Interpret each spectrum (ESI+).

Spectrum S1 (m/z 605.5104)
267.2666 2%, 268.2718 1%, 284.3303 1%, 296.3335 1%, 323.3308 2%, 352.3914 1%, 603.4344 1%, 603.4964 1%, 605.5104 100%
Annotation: Tentative composition C36H70NaO5+. It comes off at 637 s.

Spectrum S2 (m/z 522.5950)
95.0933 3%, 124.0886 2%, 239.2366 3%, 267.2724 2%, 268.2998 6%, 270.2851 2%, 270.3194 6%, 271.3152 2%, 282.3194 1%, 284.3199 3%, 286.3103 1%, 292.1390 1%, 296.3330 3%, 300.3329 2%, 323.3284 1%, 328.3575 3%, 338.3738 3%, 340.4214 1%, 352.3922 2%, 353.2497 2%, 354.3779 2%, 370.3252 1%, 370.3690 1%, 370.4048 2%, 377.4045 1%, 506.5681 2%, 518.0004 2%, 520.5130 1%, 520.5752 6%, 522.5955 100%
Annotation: Tentative composition C36H76N+. It comes off at 639 s.

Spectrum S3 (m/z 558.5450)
219.1745 14% [C15H23O+], 283.2643 100% [C18H35O2+], 284.2678 20%, 299.3348 9% [C20H43O+], 309.2780 22%, 310.2855 9%, 520.5964 7%, 555.5903 7%
Annotation: Tentative composition C34H72NO4+. It comes off at 643 s.

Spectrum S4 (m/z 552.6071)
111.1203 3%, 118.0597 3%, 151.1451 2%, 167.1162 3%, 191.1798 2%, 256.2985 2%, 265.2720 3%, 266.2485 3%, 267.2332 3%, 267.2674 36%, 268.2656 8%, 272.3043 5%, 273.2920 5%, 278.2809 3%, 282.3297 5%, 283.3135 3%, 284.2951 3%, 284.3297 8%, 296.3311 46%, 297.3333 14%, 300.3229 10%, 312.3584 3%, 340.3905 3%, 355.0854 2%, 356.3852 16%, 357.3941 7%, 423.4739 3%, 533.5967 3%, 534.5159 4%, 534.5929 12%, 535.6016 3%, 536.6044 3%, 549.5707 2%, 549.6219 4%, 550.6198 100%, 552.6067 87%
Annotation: Tentative composition C37H78NO+. It comes off at 643 s.

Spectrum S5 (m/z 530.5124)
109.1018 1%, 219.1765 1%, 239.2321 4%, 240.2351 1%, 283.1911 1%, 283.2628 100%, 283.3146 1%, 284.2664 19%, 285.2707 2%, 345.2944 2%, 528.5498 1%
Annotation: Formula candidates: C32H68NO4+ (score 0.68, explains 56%). It comes off at 644 s.

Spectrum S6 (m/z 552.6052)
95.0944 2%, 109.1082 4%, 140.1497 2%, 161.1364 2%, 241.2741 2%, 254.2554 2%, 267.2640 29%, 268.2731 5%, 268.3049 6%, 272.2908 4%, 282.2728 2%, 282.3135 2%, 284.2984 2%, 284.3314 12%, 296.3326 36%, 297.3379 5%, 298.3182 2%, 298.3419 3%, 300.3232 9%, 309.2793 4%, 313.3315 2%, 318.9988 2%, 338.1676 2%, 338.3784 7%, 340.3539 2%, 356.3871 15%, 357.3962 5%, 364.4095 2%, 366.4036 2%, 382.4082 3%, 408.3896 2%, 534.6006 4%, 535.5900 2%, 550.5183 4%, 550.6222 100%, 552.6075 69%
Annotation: Tentative composition C37H78NO+. It comes off at 649 s.

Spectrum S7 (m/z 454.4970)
133.9788 7%, 164.0826 6%, 207.1734 6%, 216.2316 11%, 272.3153 5%, 282.3151 27% [C19H40N+], 283.3120 6%, 284.3307 96% [C19H42N+], 285.3313 19%, 298.3073 7%, 299.3179 10%, 300.3281 100% [C19H42NO+], 301.3352 26%, 310.3285 6%, 328.3507 7%, 336.3797 7%, 352.3516 6%, 451.4971 6%, 452.5180 39%
Annotation: Tentative composition C30H64NO+. This scan alone may not settle the call. It comes off at 649 s.

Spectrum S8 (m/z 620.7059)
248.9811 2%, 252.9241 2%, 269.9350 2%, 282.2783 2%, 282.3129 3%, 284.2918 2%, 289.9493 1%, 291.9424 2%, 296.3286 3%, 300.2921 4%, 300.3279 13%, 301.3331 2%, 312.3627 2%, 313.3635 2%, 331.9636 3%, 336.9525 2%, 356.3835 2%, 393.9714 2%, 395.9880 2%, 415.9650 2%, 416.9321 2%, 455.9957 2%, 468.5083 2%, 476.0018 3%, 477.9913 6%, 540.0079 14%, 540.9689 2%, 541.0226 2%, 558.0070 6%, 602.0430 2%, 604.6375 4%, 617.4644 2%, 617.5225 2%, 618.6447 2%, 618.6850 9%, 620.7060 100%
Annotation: Likely inorganic or metal-containing ion. This scan alone may not settle the call. It comes off at 650 s.

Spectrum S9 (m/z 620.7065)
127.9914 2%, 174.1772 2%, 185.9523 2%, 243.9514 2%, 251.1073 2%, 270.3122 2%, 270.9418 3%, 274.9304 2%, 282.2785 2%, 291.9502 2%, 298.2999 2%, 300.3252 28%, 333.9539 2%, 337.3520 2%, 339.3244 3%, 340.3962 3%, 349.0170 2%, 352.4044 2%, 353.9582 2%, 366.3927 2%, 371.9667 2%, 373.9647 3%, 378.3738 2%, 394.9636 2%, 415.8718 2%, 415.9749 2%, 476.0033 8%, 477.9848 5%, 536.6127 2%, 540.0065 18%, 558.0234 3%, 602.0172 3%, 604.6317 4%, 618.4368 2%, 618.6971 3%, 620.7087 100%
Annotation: Likely inorganic or metal-containing ion. This scan alone may not settle the call. It comes off at 651 s.

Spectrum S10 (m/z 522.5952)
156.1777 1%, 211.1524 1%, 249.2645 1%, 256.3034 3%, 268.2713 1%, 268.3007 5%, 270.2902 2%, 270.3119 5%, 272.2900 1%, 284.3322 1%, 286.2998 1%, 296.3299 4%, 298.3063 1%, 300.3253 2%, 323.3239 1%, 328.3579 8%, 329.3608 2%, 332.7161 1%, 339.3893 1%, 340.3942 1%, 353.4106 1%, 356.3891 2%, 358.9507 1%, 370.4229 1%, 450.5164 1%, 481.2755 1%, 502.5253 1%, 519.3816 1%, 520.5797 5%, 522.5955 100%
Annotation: Tentative composition C36H76N+. It comes off at 671 s.

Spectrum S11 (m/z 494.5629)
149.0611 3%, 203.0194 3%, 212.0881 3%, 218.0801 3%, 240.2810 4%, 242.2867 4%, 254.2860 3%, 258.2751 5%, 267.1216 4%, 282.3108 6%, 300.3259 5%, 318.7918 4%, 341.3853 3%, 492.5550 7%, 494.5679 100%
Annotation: Tentative composition C34H72N+. This scan alone may not settle the call. It comes off at 675 s.

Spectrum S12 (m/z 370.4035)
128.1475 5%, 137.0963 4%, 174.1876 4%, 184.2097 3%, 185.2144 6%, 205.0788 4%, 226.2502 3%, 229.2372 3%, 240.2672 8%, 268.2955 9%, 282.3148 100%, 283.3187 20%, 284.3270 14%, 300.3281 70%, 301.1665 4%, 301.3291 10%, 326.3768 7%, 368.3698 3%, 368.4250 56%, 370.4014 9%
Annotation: Tentative composition C24H52NO+. This scan alone may not settle the call. It comes off at 675 s.

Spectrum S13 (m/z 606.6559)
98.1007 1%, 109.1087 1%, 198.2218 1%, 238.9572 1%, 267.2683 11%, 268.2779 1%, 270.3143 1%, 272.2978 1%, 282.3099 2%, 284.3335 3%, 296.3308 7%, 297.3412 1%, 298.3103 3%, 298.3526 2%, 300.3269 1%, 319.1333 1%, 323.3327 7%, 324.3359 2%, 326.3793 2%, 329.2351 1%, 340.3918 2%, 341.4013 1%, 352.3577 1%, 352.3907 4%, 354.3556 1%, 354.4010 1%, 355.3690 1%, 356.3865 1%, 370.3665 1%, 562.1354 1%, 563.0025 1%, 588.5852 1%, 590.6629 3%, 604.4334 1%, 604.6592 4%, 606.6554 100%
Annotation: Formula candidates: C41H84NO+ (score 0.50, explains 49%). If C41H84NO+: main product ions: 352.3577 C23H46NO+, 326.3793 C22H48N+, 323.3327 C22H43O+, 300.3269 C19H42NO+, 298.3103 C19H40NO+, 296.3308 C20H42N+, 284.3335 C19H42N+, 272.2978 C17H38NO+, 267.2683 C18H35O+, 198.2218 C13H28N+. It comes off at 675 s.

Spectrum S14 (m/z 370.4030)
100.1180 2%, 101.1198 1%, 128.1430 2%, 142.1506 1%, 156.1791 3%, 167.0566 1%, 170.1974 3%, 198.2287 4%, 199.2164 1%, 212.2371 3%, 226.2542 3%, 240.2659 2%, 254.2813 4%, 255.2902 1%, 268.2771 1%, 268.3052 3%, 269.3011 2%, 279.3391 1%, 281.3107 1%, 282.2691 3%, 282.3152 100% [C19H40N+], 283.3206 14%, 284.3262 9%, 285.3303 3%, 300.3283 52% [C19H42NO+], 301.3284 10%, 328.3542 1%, 338.3727 2%, 368.4253 12%, 370.4015 13%
Annotation: Tentative composition C24H52NO+. This scan alone may not settle the call. It comes off at 677 s.

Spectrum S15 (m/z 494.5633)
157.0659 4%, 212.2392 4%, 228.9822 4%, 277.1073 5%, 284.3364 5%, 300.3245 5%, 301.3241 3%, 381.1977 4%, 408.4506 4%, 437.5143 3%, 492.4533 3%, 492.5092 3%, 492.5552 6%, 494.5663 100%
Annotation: Tentative composition C34H72N+. This scan alone may not settle the call. It comes off at 679 s.

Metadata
Organism: Trachymyrmex septentrionalis
Mass spectrometer: impact
Study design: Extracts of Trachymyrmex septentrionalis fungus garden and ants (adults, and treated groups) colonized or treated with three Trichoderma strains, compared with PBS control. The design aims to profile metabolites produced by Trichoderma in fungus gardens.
Treatment: Trichoderma sp. JKS1921
Extract: dichloromethane-methanol 2:1
Dataset: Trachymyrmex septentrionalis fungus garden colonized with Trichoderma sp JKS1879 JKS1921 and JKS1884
Tags: Fungus garden, Trichoderma
